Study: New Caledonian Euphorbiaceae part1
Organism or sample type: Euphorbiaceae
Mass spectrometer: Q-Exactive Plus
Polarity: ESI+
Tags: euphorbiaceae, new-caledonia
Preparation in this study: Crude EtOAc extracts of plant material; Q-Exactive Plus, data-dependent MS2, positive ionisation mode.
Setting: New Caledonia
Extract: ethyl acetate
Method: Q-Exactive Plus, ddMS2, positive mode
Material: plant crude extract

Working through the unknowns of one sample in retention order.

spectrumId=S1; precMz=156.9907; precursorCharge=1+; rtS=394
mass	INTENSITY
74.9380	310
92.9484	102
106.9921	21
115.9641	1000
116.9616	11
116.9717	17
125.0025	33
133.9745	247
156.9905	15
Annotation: Reads as inorganic or metal-containing ion.

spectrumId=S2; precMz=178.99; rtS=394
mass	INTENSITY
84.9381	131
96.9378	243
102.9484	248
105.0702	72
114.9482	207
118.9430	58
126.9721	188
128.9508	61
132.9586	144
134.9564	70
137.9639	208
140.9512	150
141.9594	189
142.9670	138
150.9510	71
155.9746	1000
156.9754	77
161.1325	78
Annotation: Reads as inorganic or metal-containing ion.

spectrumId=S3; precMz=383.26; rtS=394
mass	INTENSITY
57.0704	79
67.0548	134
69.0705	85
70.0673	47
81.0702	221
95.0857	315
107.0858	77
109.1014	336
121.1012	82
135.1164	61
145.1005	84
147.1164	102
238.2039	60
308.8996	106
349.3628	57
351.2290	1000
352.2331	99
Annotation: Low-mass fragments fit 109.1014 C8H13+, 95.0857 C7H11+, 81.0702 C6H9+. No confident formula. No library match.
